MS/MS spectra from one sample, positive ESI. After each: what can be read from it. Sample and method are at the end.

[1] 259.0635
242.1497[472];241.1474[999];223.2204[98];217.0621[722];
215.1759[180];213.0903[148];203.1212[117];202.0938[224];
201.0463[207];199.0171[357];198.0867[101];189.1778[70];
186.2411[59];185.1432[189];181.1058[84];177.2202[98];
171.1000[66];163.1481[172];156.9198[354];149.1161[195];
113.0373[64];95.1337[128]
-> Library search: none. No formula scored well. By mass alone: 113.0373 C9H5+. RT 84.7 min.

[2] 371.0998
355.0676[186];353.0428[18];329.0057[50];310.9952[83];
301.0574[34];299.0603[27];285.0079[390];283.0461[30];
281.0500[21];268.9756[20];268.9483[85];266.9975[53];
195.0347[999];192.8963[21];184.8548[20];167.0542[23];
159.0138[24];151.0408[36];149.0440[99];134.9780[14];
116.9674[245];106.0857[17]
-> Reads as siloxane background ion. RT 84.7 min.

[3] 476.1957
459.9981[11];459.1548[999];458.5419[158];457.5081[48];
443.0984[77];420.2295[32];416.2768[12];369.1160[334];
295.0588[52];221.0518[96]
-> Reads as siloxane background ion. A better scan would help confirm this. RT 85.2 min.

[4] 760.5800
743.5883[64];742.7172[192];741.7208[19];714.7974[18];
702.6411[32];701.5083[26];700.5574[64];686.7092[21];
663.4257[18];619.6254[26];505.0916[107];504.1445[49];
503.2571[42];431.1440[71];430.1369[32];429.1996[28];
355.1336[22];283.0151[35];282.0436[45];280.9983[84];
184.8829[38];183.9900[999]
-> Best ion formula, uncertain: C42H83NO8P+. Some main peaks are unassigned, so the spectrum may be mixed. RT 86.8 min.

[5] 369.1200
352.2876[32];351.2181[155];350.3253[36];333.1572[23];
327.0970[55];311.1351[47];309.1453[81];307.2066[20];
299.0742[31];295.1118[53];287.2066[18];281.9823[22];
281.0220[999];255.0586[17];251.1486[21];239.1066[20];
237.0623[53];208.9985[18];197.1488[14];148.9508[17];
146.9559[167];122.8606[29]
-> Reads as siloxane background ion. A better scan would help confirm this. RT 87.5 min.

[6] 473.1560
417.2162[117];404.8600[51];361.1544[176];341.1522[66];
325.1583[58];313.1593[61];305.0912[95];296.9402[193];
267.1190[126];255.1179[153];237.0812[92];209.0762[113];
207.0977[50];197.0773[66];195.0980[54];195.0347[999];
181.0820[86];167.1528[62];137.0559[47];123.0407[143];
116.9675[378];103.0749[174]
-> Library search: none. No formula scored well. By mass alone: 167.1528 C10H19N2+, 103.0749 C5H11O2+. RT 87.5 min.

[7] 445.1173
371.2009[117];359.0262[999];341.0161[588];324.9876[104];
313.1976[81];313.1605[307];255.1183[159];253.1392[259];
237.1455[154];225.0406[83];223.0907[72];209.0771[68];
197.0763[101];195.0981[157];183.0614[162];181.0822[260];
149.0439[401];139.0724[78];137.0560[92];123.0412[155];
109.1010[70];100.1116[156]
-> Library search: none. No formula scored well. By mass alone: 109.1010 C8H13+, 100.1116 C6H14N+. RT 87.7 min.

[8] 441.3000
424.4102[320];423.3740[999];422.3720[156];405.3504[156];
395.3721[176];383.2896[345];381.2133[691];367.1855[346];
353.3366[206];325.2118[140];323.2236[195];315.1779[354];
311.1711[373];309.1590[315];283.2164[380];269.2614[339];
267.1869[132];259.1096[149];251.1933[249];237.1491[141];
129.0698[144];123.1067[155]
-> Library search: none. No formula scored well. By mass alone: 129.0698 C10H9+. RT 87.9 min.

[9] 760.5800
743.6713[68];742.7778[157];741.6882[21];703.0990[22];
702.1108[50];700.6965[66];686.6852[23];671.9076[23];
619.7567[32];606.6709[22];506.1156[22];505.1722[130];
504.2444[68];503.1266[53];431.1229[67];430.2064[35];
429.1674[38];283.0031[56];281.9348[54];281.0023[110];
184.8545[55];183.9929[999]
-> Likely the lipid PC 34:1 (C42H82NO8P, [M+H]+). RT 87.9 min.

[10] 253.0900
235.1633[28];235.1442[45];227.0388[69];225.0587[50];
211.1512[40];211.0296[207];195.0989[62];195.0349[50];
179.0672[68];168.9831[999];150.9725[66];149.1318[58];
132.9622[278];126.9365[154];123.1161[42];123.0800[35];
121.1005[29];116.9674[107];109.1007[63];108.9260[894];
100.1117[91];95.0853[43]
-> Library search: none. No formula scored well. By mass alone: 149.1318 C11H17+, 109.1007 C8H13+. RT 88.0 min.

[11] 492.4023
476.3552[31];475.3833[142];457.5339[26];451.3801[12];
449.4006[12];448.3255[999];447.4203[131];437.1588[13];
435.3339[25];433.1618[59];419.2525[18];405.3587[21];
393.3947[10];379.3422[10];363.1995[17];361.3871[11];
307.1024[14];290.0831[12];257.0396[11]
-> Best ion formula, uncertain: C30H54NO4+. A better scan would help confirm this. Some main peaks are unassigned, so the spectrum may be mixed. RT 88.3 min.

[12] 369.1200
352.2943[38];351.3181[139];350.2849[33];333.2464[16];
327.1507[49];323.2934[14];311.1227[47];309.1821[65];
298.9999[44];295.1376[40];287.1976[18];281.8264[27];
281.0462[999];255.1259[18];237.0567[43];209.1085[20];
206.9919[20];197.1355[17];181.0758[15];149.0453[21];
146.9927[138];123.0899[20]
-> Reads as siloxane background ion. A better scan would help confirm this. RT 89.5 min.

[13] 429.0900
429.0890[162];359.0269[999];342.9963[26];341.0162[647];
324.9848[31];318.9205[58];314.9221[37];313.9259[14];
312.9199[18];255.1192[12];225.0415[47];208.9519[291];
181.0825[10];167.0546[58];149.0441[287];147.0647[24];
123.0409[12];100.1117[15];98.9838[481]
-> Reads as siloxane background ion. RT 89.9 min.

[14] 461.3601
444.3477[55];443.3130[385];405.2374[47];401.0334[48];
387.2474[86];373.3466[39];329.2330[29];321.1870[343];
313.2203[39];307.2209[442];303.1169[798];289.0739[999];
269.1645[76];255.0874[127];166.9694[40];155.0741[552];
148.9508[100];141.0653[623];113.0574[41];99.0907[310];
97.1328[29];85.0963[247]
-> Best ion formula, uncertain: C29H49O4+. A better scan would help confirm this. Some main peaks are unassigned, so the spectrum may be mixed. RT 90.0 min.

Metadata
Species: Mus musculus
MS platform: LTQ Orbitrap Velos
Time: 7 days
Method: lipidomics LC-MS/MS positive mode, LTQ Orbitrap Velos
Material: lung
Project: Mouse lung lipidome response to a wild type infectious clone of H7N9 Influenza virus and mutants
Keywords: omics, lipidomics, H7N9
